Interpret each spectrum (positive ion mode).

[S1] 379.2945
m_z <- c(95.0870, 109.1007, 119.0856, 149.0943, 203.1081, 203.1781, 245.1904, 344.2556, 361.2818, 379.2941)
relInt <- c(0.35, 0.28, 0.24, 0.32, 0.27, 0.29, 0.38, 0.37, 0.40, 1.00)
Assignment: Tentative composition C22H39N2O3+. A better scan would help confirm this. It comes off at 289 s.

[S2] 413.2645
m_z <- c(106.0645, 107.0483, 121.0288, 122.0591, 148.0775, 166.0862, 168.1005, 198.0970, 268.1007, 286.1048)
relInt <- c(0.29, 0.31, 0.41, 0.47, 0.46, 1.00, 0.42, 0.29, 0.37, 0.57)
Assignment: Tentative composition C24H38NaO4+. A better scan would help confirm this. Some main peaks are unassigned, so the spectrum may be mixed. It comes off at 279 s.

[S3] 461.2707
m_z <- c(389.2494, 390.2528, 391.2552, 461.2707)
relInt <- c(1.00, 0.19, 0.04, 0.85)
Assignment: Ion C21H42NaO9+, likely [M+Na]+ of C21H42O9; structure open. (p = 0.78). It comes off at 277 s.
Peaks: m/z 389.2494 C18H38NaO7+ (C3H4O2 lost); m/z 461.2707 C21H42NaO9+ (precursor)
Structure candidates for C21H42O9 [M+Na]+, most likely first: CC(O)COC(C)COC(C)COC(C)COC(C)COC(C)COCCC(=O)O (24%); CC(O)COC(C)COC(C)COC(C)COC(C)COC(C)COC(C)C(=O)O (in silico) (11%); none of these (65%)

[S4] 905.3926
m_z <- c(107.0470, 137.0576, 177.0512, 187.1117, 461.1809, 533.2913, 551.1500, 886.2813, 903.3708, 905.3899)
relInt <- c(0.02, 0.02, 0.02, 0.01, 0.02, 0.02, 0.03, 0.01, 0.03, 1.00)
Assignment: [M+Na]+ of C49H54N8O8; best candidate, uncertain: Velpatasvir, COCC1CC(c2ncc(-c3ccc4c(c3)COc3cc5c(ccc6nc(C7CCC(C)N7C(=O)C(NC(=O)OC)C(C)C)[nH]c65)cc3-4)[nH]2)N(C(=O)C(NC(=O)OC)c2ccccc2)C1. A better scan would help confirm this. (p = 0.57). It comes off at 258 s.
Peaks: m/z 107.0470 C5H8NaO+; m/z 187.1117 C13H15O+; m/z 905.3899 C49H54N8NaO8+ (precursor)
Structure candidates for C49H54N8O8 [M+Na]+, most likely first: Velpatasvir, COCC1CC(c2ncc(-c3ccc4c(c3)COc3cc5c(ccc6nc(C7CCC(C)N7C(=O)C(NC(=O)OC)C(C)C)[nH]c65)cc3-4)[nH]2)N(C(=O)C(NC(=O)OC)c2ccccc2)C1 (57%); COCC1CC(c2ncc(-c3ccc4c(c3)COc3cc5c(ccc6[nH]c(C7CC(C)CN7C(=O)C(NC(=O)OC)C(C)C)nc65)cc3-4)[nH]2)N(C(=O)C(NC(=O)OC)c2ccccc2)C1 (11%); none of these (32%)

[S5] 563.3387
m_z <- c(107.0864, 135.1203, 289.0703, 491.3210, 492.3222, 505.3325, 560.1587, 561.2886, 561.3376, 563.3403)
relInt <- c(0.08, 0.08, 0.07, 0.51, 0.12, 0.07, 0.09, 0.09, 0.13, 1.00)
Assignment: Tentative composition C27H48N4NaO7+. A better scan would help confirm this. It comes off at 306 s.

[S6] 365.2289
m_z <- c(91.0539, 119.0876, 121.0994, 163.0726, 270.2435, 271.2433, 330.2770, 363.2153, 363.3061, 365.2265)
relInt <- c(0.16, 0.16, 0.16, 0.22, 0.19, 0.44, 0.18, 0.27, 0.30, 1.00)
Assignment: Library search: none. Formula: undetermined. Small ions: 91.0539 C7H7+. Possible markers: 91.0539 (benzyl or tropylium). It comes off at 318 s.

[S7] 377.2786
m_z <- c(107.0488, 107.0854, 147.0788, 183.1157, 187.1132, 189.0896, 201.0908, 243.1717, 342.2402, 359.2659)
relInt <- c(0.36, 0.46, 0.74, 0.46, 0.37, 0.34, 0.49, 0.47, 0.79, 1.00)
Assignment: Tentative composition C22H37N2O3+. A better scan would help confirm this. It comes off at 277 s.

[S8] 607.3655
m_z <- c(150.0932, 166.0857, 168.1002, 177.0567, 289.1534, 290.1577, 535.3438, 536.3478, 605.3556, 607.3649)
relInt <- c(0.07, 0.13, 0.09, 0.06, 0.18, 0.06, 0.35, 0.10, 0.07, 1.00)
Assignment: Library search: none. Formula: undetermined. It comes off at 306 s.

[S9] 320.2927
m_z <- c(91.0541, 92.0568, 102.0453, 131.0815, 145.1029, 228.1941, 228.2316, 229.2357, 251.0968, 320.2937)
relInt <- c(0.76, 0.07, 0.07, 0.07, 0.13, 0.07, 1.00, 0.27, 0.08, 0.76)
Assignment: Tentative composition C21H38NO+. A better scan would help confirm this. (p = 0.74). It comes off at 285 s.
Peaks: m/z 91.0541 C7H7+; m/z 228.2316 C14H30NO+ (C7H8 lost); m/z 320.2937 C21H38NO+ (precursor)
Structure candidates for C21H38NO [M]+, most likely first: benzyl-(2-hydroxydodecyl)-dimethylazanium, CCCCCCCCCCC(O)C[N+](C)(C)Cc1ccccc1 (20%); none of these (80%)

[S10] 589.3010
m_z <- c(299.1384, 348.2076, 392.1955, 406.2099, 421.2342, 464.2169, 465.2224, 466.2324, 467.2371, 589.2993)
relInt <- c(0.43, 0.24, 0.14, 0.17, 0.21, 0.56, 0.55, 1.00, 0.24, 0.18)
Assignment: Ion C33H41N4O6+, likely [M+H]+ of C33H40N4O6; structure open. Class: Tetrapyrroles and derivatives. (p = 0.85). It comes off at 282 s.
Peaks: m/z 299.1384 C17H19N2O3+; m/z 348.2076 C22H26N3O+; m/z 392.1955 C23H26N3O3+; m/z 406.2099 C21H30N2O6+•; m/z 421.2342 C22H33N2O6+; m/z 464.2169 C26H30N3O5+; m/z 466.2324 C26H32N3O5+; m/z 589.2993 C33H41N4O6+ (precursor)
Structure candidates for C33H40N4O6 [M+H]+, most likely first: CC=C1C(=CC2=NC(=Cc3[nH]c(CC4NC(=O)C(CC)=C4C)c(C)c3CCC(=O)O)C(CCC(=O)O)=C2C)NC(=O)C1C (in silico) (13%); none of these (87%)

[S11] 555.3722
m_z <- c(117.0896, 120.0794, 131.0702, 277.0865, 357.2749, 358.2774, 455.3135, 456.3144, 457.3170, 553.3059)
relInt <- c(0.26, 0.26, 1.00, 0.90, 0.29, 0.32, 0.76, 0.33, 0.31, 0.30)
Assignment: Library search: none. Formula: undetermined. Small ions: 131.0702 C6H11O3+. It comes off at 322 s.

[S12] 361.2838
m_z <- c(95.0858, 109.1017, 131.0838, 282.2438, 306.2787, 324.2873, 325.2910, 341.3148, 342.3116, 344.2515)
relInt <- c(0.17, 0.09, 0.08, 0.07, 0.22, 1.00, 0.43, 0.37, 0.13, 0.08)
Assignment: Tentative composition C22H37N2O2+. A better scan would help confirm this. Some main peaks are unassigned, so the spectrum may be mixed. It comes off at 298 s.

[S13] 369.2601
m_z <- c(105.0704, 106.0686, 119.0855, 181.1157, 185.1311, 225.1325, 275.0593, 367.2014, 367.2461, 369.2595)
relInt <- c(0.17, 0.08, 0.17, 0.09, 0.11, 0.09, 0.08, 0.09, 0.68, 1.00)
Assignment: Ion formula C19H38NaO5+; adduct and structure open. Another ion of the same compound would help confirm this. It comes off at 324 s.

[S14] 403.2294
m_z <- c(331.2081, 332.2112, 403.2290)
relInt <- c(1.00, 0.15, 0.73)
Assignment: Ion C18H36NaO8+, likely [M+Na]+ of C18H36O8; structure open. (p = 0.85). It comes off at 255 s.
Peaks: m/z 331.2081 C15H32NaO6+ (C3H4O2 lost); m/z 403.2290 C18H36NaO8+ (precursor)
Structure candidates for C18H36O8 [M+Na]+, most likely first: CC(O)COC(C)COC(C)COC(C)COC(C)COCCC(=O)O (30%); CCC(C)COCCOCCOCCOCCOCCOCCC(=O)O (12%); CC(O)COC(C)COC(C)COC(C)COC(C)COC(C)C(=O)O (in silico) (3%); none of these (55%)

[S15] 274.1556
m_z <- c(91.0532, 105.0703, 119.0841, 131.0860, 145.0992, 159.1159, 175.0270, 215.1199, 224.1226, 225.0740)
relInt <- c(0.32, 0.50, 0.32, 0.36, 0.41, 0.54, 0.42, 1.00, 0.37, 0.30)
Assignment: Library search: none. Formula: undetermined. Small ions: 131.0860 C10H11+, 105.0703 C8H9+. It comes off at 301 s.

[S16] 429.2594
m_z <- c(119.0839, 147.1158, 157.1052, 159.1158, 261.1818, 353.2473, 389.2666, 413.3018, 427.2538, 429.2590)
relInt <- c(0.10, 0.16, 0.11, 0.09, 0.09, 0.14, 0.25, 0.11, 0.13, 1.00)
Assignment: Ion C24H38NaO5+, likely [M+Na]+ of C24H38O5; structure open. Class: Steroids and steroid derivatives. A better scan would help confirm this. (p = 0.91). It comes off at 312 s.
Peaks: m/z 147.1158 C11H15+; m/z 159.1158 C12H15+; m/z 261.1818 C15H26NaO2+; m/z 353.2473 C24H33O2+ (H5NaO3 lost)
Structure candidates for C24H38O5 [M+Na]+, most likely first: 6alpha,7alpha-Dihydroxy-3-oxo-5beta-cholan-24-oic Acid, CC(CCC(=O)O)C1CCC2C3C(O)C(O)C4CC(=O)CCC4(C)C3CCC12C (6%); 2beta,3beta-Dihydroxy-6-oxo-5alpha-cholan-24-oic Acid, CC(CCC(=O)O)C1CCC2C3CC(=O)C4CC(O)C(O)CC4(C)C3CCC12C (6%); CC(CCC(=O)O)C1CCC2C3C(=CC(O)C12C)C1(C)CCC(O)CC1CC3O (3%); none of these (85%)

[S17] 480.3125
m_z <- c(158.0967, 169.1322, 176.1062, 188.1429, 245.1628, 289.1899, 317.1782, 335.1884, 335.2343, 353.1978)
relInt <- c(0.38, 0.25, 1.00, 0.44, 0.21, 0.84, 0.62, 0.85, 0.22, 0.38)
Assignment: Tentative composition C27H46NO4S+. A better scan would help confirm this. It comes off at 309 s.

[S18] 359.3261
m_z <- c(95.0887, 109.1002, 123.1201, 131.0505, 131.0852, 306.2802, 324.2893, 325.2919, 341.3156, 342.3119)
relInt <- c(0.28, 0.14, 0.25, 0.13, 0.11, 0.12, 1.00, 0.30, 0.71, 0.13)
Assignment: Tentative composition C20H43N2O3+. (p = 0.55). It comes off at 299 s.
Peaks: m/z 109.1002 C8H13+; m/z 131.0852 C10H11+; m/z 306.2802 C20H36NO+ (2 H2O + NH3 lost); m/z 324.2893 C20H38NO2+ (H2O + NH3 lost); m/z 341.3156 C20H41N2O2+ (H2O lost)

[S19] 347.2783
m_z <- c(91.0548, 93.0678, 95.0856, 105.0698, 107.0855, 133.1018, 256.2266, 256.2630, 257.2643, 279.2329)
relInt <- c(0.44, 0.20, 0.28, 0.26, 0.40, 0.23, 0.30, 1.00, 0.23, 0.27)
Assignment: Ion formula C19H39O5+; adduct and structure open. A better scan would help confirm this. It comes off at 324 s.

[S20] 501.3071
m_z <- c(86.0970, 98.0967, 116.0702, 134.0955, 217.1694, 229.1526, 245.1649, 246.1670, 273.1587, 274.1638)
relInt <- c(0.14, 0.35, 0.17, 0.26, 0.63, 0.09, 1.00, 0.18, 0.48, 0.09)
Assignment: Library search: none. Formula: undetermined. Small ions: 116.0702 C5H10NO2+, 98.0967 C6H12N+, 86.0970 C5H12N+. It comes off at 263 s.

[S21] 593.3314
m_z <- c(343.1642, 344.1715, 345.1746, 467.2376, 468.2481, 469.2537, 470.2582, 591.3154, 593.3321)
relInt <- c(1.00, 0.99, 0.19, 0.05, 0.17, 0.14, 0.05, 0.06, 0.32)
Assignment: Ion C33H45N4O6+, likely [M+H]+ of C33H44N4O6; structure open. Class: Tetrapyrroles and derivatives. (p = 0.88). It comes off at 250 s.
Peaks: m/z 343.1642 C19H23N2O4+; m/z 344.1715 C19H24N2O4+•; m/z 468.2481 C26H34N3O5+; m/z 593.3321 C33H45N4O6+ (precursor)
Structure candidates for C33H44N4O6 [M+H]+, most likely first: CCC1=C(C)C(=O)NC1CC1=NC(=Cc2[nH]c(CC3NC(=O)C(CC)C3C)c(C)c2CCC(=O)O)C(CCC(=O)O)=C1C (in silico) (12%); CCC=C(C)C(Cc1[nH]c(C=C2N=C(CC3NC(=O)C(C)=C3CC)C(C)=C2CCC(=O)O)c(CCC(=O)O)c1C)NC=O (4%); none of these (84%)

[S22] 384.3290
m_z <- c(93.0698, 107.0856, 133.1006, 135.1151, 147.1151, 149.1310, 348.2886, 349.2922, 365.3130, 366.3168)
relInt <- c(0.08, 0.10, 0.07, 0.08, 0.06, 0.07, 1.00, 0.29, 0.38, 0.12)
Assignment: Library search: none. Formula: undetermined. Small ions: 133.1006 C10H13+, 107.0856 C8H11+, 93.0698 C7H9+. It comes off at 297 s.

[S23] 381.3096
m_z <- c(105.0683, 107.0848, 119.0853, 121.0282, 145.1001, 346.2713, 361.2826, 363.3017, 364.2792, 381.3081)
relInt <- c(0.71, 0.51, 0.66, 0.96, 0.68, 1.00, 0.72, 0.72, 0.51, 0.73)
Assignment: Tentative composition C22H41N2O3+. A better scan would help confirm this. It comes off at 305 s.

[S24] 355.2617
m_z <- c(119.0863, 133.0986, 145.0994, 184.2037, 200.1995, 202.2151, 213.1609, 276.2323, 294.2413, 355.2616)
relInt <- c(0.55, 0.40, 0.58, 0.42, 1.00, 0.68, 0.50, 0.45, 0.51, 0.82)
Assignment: Tentative composition C24H35O2+. Some main peaks are unassigned, so the spectrum may be mixed. It comes off at 279 s.

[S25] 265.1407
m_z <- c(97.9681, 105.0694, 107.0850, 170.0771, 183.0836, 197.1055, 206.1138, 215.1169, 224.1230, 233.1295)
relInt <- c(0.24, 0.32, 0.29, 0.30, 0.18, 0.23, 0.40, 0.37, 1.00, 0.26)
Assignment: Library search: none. Formula: undetermined. Small ions: 107.0850 C8H11+. It comes off at 316 s.

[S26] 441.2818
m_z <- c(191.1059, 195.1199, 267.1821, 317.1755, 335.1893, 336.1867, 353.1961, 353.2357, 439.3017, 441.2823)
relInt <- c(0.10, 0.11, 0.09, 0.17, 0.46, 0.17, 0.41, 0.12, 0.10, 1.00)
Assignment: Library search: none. Formula: undetermined. It comes off at 319 s.

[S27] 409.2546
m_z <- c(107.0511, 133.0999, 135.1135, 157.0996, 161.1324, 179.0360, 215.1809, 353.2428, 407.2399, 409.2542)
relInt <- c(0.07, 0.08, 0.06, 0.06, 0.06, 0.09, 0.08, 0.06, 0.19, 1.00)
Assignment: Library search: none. Formula: undetermined. Small ions: 161.1324 C12H17+. It comes off at 321 s.

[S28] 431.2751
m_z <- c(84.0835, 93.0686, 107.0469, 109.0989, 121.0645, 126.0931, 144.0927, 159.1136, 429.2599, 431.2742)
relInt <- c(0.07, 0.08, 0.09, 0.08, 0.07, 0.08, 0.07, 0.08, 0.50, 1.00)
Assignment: Ion formula C24H40NaO5+; adduct and structure open. A better scan would help confirm this. It comes off at 295 s.

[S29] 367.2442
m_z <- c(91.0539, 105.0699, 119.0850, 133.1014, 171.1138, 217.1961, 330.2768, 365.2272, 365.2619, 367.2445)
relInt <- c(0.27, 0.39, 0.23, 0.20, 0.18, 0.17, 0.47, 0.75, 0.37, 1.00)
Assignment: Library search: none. Formula: undetermined. Small ions: 133.1014 C10H13+, 119.0850 C9H11+, 105.0699 C8H9+, 91.0539 C7H7+. Possible markers: 91.0539 (benzyl or tropylium). It comes off at 315 s.

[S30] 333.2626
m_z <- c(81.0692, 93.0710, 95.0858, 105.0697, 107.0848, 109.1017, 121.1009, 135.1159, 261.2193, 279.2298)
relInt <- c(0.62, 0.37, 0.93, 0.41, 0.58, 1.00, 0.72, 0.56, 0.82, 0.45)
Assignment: [M+H]+ of C18H36O5; a weak lead is 9,10,11-trihydroxyoctadecanoic acid, CCCCCCCC(O)C(O)C(O)CCCCCCCC(=O)O or something close to it. Class: Fatty Acyls. (p = 0.56). It comes off at 281 s.
Peaks: m/z 81.0692 C6H9+; m/z 95.0858 C7H11+; m/z 105.0697 C8H9+; m/z 107.0848 C8H11+; m/z 109.1017 C8H13+; m/z 121.1009 C9H13+; m/z 135.1159 C10H15+

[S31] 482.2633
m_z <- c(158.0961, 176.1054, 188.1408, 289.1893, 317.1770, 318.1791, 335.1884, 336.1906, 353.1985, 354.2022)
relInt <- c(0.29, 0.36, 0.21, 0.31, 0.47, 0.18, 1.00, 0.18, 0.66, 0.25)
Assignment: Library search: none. Formula: undetermined. Small ions: 158.0961 C11H12N+. It comes off at 304 s.

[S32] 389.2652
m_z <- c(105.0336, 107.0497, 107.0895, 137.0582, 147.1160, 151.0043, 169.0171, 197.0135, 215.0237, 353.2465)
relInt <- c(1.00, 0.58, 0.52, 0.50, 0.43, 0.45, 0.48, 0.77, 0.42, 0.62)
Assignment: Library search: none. Formula: undetermined. Small ions: 147.1160 C11H15+, 107.0497 C7H7O+. It comes off at 260 s.

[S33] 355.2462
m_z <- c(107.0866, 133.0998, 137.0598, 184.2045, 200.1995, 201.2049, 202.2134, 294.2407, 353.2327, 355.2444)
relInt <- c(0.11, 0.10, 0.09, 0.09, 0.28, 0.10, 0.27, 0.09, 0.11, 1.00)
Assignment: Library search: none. Formula: undetermined. It comes off at 281 s.

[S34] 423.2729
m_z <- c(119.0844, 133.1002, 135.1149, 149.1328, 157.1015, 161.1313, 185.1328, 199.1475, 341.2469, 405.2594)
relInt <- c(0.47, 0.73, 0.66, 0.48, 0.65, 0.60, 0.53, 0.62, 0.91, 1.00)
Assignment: Tentative composition C24H39O6+. It comes off at 311 s.

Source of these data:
Sample origin: Mus musculus
MS platform: maXis
Time: day of treatment: d7
Treatment: 2FL in drinking water
Treatment stage: Treatment
Material: feces
Method: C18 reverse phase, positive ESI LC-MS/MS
